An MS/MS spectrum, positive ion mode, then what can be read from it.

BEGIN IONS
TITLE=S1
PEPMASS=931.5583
565.2457 72 C33H33N4O5+
566.2513 54
567.2550 16
601.5141 10
603.5358 16
621.2399 16
625.2728 17
653.2579 100 C36H37N4O8+
654.2629 34
931.5620 16 C56H75N4O8+ (precursor)
END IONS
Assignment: Ion formula probably C56H75N4O8+. Elutes at 10.0 min.
Possible structures for C56H74N4O8 [M+H]+ (probability): C=CC1=C(C)C2=NC1=CC1=NC(=C(CC)C1=CO)C=C1N=C(C(C(=O)OC)=C1C)C(C(=O)C(=O)OC)=C1NC(=C2)C(C)C1CCC(=O)OCC=C(C)CCCC(C)CCCC(C)CCCC(C)C (0.10); C=CC1=C(C)C2=NC1=CC1=NC(=C(CC)C1=CO)C=C1N=C3C(=C1C)C(=O)OC(OC)(C(=O)OC)C3=C1NC(=C2)C(C)C1CCC(=O)OCC=C(C)CCCC(C)CCCC(C)CCCC(C)C (0.03); C=CC1=C(C)C2=NC1=CC1=NC(=C(CC)C1=CO)C(OC)=C1N=C3C(=C1C)C(=O)C(O)(C(=O)OC)C3=C1NC(=C2)C(C)C1CCC(=O)OCC=C(C)CCCC(C)CCCC(C)CCCC(C)C (0.03); not listed (0.84)

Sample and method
Instrument: maXis
Study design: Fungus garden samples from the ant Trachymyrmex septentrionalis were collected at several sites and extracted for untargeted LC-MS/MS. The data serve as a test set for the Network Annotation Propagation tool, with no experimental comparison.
Method: C18 reversed phase, ESI, maXis Q-TOF
Run type: blank
Data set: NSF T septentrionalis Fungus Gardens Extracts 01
